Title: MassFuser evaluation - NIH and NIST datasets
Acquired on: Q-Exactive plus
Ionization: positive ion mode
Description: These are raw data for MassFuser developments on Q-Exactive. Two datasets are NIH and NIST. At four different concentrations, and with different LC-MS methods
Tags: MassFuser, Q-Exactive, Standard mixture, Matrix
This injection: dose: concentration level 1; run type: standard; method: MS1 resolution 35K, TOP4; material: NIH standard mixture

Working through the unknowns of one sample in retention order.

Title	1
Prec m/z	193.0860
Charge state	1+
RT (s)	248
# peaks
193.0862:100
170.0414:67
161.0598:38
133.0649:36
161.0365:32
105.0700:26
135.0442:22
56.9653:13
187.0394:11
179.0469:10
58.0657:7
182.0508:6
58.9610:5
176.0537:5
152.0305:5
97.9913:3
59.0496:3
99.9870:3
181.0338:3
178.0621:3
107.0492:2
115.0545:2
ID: The ion is C11H13O3+. May be an in-source fragment.

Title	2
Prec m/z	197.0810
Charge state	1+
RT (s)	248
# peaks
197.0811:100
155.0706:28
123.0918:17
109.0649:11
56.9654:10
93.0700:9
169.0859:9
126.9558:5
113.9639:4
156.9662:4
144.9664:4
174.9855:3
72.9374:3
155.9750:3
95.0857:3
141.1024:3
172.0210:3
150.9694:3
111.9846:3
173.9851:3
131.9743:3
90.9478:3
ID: The ion is C10H13O4+.

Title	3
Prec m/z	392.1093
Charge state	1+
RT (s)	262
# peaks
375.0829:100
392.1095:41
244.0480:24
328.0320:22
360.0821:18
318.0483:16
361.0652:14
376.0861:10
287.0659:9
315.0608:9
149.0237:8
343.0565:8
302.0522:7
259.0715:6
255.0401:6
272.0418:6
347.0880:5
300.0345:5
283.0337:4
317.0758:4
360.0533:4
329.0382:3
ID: Precursor loses NH3 to 375.0829, CH4O to 360.0821. Candidate ion formulas, none certain: C15H20F2N3O5S+ (92% of fragment height). If C15H20F2N3O5S+: peaks explained: 375.0829 C15H17F2N2O5S+, 361.0652 C14H15F2N2O5S+, 360.0821 C14H16F2N3O4S+, 347.0880 C14H17F2N2O4S+, 343.0565 C14H13F2N2O4S+, 315.0608 C13H13F2N2O3S+, 300.0345 C12H11FNO5S+, 287.0659 C12H13F2N2O2S+, 283.0337 C12H9F2N2O2S+, 255.0401 C11H9F2N2OS+. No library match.

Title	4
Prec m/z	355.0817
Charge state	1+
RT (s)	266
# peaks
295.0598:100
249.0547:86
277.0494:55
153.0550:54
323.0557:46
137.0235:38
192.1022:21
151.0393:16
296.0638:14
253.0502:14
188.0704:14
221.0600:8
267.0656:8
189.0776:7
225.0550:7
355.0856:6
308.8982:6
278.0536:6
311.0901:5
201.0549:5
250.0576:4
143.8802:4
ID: Best ion formula, uncertain: C19H15O7+. (p = 0.67).
Peak assignments: 355.0856 = C19H15O7+ (precursor); 323.0557 = C18H11O6+; 295.0598 = C17H11O5+; 277.0494 = C17H9O4+; 267.0656 = C16H11O4+; 253.0502 = C15H9O4+; 249.0547 = C16H9O3+; 225.0550 = C14H9O3+; 221.0600 = C15H9O2+; 201.0549 = C12H9O3+; 153.0550 = C8H9O3+; 151.0393 = C8H7O3+; 137.0235 = C7H5O3+

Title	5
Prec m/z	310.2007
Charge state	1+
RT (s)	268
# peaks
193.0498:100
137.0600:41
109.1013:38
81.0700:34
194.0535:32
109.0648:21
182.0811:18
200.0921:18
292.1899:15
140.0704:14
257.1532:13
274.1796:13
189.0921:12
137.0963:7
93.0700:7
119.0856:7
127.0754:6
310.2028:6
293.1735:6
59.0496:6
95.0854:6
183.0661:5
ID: Best ion formula, uncertain: C17H28NO4+. (p = 0.87).
Peak assignments: 310.2028 = C17H28NO4+ (precursor); 292.1899 = C17H26NO3+; 274.1796 = C17H24NO2+; 257.1532 = C17H21O2+; 200.0921 = C9H14NO4+; 183.0661 = C9H11O4+; 182.0811 = C9H12NO3+; 140.0704 = C7H10NO2+; 137.0963 = C9H13O+; 137.0600 = C8H9O2+; 127.0754 = C7H11O2+; 119.0856 = C9H11+; 109.1013 = C8H13+; 109.0648 = C7H9O+; 95.0854 = C7H11+; 93.0700 = C7H9+; 81.0700 = C6H9+; 59.0496 = C3H7O+

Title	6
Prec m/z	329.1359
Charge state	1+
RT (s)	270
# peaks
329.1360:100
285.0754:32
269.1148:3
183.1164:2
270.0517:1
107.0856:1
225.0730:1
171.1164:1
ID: Ion C17H22NaO5+, likely [M+Na]+ of C17H22O5; structure open.

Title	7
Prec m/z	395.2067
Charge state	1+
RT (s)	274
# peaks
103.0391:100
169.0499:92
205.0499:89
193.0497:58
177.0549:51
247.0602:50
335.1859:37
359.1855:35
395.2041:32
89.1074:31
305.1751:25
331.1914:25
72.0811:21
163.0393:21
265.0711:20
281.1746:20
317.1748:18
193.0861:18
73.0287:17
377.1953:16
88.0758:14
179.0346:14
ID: Best ion formula, uncertain: C21H31O7+. (p = 0.88).
Peak assignments: 395.2041 = C21H31O7+ (precursor); 377.1953 = C21H29O6+; 359.1855 = C21H27O5+; 335.1859 = C19H27O5+; 331.1914 = C20H27O4+; 317.1748 = C19H25O4+; 305.1751 = C18H25O4+; 281.1746 = C16H25O4+; 265.0711 = C13H13O6+; 205.0499 = C11H9O4+; 193.0861 = C11H13O3+; 193.0497 = C10H9O4+; 179.0346 = C9H7O4+; 177.0549 = C10H9O3+; 169.0499 = C8H9O4+; 163.0393 = C9H7O3+; 103.0391 = C4H7O3+; 73.0287 = C3H5O2+

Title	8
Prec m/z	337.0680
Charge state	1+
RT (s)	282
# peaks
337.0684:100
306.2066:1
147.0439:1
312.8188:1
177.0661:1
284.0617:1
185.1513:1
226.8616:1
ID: The ion is C17H14NaO6+. This ion alone may not settle the call.

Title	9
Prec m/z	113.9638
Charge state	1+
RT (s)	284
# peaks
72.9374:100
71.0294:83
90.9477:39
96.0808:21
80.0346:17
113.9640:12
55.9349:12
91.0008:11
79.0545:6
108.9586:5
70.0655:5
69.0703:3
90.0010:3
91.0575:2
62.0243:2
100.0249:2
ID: Reads as iron adduct ion (FeC2H4NO+). (p = 0.97)

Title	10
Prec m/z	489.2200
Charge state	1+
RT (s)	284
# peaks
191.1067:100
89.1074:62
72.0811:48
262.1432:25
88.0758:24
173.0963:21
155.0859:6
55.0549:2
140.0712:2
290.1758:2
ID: Low-mass fragments fit 155.0859 C12H11+, 89.1074 C4H13N2+, 88.0758 C4H10NO+, 72.0811 C4H10N+. Formula: undetermined. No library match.

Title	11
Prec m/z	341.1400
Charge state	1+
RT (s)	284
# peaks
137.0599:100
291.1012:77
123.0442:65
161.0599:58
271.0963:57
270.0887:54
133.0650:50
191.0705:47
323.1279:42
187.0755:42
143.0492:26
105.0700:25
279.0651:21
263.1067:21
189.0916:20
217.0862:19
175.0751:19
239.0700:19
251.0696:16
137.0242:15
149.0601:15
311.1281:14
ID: Reads as calcium adduct ion (CaC17H26O3Na+). (p = 0.56)

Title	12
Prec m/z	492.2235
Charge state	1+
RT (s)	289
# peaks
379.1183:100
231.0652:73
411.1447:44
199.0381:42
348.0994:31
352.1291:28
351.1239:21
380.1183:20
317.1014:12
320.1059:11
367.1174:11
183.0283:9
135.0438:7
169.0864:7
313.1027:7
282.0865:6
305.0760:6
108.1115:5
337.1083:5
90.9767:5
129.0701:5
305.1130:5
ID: Low-mass fragments fit 169.0864 C9H13O3+, 129.0701 C10H9+. Formula: undetermined. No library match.

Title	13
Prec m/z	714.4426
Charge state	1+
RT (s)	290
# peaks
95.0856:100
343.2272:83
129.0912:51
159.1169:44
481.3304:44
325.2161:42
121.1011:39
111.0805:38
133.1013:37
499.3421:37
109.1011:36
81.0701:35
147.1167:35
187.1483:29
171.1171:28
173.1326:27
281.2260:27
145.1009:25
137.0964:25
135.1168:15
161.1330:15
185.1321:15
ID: Best ion formula, uncertain: C37H64NO12+. (p = 0.54).
Peak assignments: 343.2272 = C22H31O3+; 325.2161 = C22H29O2+; 281.2260 = C21H29+; 187.1483 = C14H19+; 185.1321 = C14H17+; 173.1326 = C13H17+; 171.1171 = C13H15+; 161.1330 = C12H17+; 159.1169 = C12H15+; 147.1167 = C11H15+; 145.1009 = C11H13+; 137.0964 = C9H13O+; 135.1168 = C10H15+; 133.1013 = C10H13+; 129.0912 = C7H13O2+; 121.1011 = C9H13+; 111.0805 = C7H11O+; 109.1011 = C8H13+; 95.0856 = C7H11+; 81.0701 = C6H9+
Structure candidates for C37H60O12 [M+NH4]+, most likely first: COC1OC(C(C)C2CCC3(C)C4CCC5C(C)(C(=O)OC6OC(O)C(O)C(O)C6O)C(O)CC(O)C56CC46CCC23C)CC1(O)C(C)C 0.15; Glucosyl passiflorate, CC(C1CC(O)(C(C)C)C(O)O1)C1CCC2(C)C3CCC4C(C)(C(=O)OC5OC(CO)C(O)C(O)C5O)C(O)CC(O)C45CC35CCC12C 0.09; something else 0.76

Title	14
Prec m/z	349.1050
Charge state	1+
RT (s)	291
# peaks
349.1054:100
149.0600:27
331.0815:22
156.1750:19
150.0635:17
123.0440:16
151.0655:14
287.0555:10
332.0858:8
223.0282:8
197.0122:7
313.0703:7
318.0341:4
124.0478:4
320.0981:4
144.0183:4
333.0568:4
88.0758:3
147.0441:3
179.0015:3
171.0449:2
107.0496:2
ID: Low-mass fragments fit 123.0440 C7H7O2+, 107.0496 C7H7O+, 88.0758 C4H10NO+. Formula: undetermined. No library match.

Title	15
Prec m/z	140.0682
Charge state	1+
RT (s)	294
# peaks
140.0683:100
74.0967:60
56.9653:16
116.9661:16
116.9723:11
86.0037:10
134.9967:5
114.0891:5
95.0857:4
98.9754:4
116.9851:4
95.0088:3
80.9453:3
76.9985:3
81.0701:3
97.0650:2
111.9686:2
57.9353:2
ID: Formula: undetermined. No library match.

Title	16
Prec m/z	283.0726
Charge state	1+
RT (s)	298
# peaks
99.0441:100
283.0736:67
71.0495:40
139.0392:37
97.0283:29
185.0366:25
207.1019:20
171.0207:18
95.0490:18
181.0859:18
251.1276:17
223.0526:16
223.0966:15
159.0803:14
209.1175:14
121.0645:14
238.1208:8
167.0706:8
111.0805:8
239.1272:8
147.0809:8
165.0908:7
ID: Precursor loses C2H4O2 to 223.0526. Low-mass fragments fit 139.0392 C7H7O3+, 111.0805 C7H11O+, 99.0441 C5H7O2+, 97.0283 C5H5O2+, 95.0490 C6H7O+, 71.0495 C4H7O+. Candidate ion formulas, none certain: C14H16ClO4+ (85% of fragment height). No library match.

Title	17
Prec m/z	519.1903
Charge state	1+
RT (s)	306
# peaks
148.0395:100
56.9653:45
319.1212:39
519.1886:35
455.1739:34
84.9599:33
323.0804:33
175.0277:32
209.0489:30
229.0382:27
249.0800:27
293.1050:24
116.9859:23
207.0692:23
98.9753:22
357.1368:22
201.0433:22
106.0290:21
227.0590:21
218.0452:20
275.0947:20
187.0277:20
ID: Precursor loses CH2O2 + H2O to 455.1739, C6H10O5 to 357.1368. Formula: undetermined. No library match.

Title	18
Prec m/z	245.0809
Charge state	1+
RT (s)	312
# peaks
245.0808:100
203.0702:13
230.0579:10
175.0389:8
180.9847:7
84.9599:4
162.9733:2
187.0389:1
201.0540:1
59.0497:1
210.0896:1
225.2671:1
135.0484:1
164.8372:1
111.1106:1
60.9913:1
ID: [M+H-H2O]+ of C14H14O5; a weak lead is Khellactone, CC1(C)Oc2ccc3ccc(=O)oc3c2C(O)C1O or something close to it. Class: Coumarins and derivatives. (p = 0.70).
Peak assignments: 245.0808 = C14H13O4+ (precursor); 230.0579 = C13H10O4+•; 203.0702 = C12H11O3+; 201.0540 = C12H9O3+; 187.0389 = C11H7O3+; 175.0389 = C10H7O3+; 60.9913 = CHO3+; 59.0497 = C3H7O+
Structure candidates for C14H14O5 [M+H-H2O]+, most likely first: Khellactone, CC1(C)Oc2ccc3ccc(=O)oc3c2C(O)C1O 0.41; CC1(C)Oc2c(ccc3ccc(=O)oc23)C(O)C1O 0.05; CC1(C)Oc2ccc3c(=O)ccoc3c2C(O)C1O 0.04; something else 0.50

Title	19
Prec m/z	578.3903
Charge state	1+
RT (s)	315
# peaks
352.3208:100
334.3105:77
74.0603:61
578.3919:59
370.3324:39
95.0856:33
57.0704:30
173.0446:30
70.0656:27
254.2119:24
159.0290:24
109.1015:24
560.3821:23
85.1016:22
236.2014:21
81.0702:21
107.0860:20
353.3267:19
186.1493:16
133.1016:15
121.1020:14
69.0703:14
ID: Candidate ion formulas, none certain: C29H56NO10+ (93% of fragment height). Top candidate: [M+H]+ of C29H55NO10. If C29H56NO10+: fragments: 560.3821 C29H54NO9+, 370.3324 C22H44NO3+, 352.3208 C22H42NO2+, 334.3105 C22H40NO+, 254.2119 C15H28NO2+, 236.2014 C15H26NO+, 186.1493 C10H20NO2+, 173.0446 C7H9O5+, 159.0290 C6H7O5+, 133.1016 C10H13+, 121.1020 C9H13+, 109.1015 C8H13+, 107.0860 C8H11+, 95.0856 C7H11+, 85.1016 C6H13+, 81.0702 C6H9+, 74.0603 C3H8NO+, 70.0656 C4H8N+, 69.0703 C5H9+, 57.0704 C4H9+. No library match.

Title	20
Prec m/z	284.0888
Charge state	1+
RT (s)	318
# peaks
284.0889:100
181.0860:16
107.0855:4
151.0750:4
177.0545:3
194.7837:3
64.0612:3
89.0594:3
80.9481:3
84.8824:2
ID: Low-mass fragments fit 107.0855 C8H11+, 89.0594 C4H9O2+. Possible markers: 89.0594 (polyethylene glycol unit). Candidate ion formulas, none certain: C9H19NO7P+ (62% of fragment height). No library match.

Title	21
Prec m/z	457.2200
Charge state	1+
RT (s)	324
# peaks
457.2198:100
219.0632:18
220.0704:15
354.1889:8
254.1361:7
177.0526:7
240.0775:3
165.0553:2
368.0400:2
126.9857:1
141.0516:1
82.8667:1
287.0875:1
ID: [M+Na]+ of C24H34O7; a weak lead is Verrucosidinol, COc1c(C)c(C(C)(O)C(O)C(C)=CC(C)=CC2(C)OC(C)C3(C)OC23)oc(=O)c1C or something close to it. (p = 0.60).
Peak assignments: 457.2198 = C24H34NaO7+ (precursor); 240.0775 = C15H12O3+•; 220.0704 = C10H13NaO4+•; 219.0632 = C10H12NaO4+; 177.0526 = C8H10NaO3+; 165.0553 = C9H9O3+; 141.0516 = C5H10NaO3+
Structure candidates for C24H34O7 [M+Na]+, most likely first: Penicyrone B, COc1c(C)c(C(C)(O)C=C(C)C(O)C(C)=CC2(C)OC(C)C3(C)OC23)oc(=O)c1C 0.18; Verrucosidinol, COc1c(C)c(C(C)(O)C(O)C(C)=CC(C)=CC2(C)OC(C)C3(C)OC23)oc(=O)c1C 0.11; something else 0.71

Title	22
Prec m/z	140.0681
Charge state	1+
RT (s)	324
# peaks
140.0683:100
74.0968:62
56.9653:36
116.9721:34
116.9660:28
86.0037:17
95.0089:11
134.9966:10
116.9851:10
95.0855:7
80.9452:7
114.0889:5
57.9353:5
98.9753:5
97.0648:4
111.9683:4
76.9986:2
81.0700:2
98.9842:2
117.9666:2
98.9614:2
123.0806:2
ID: Formula: undetermined. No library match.
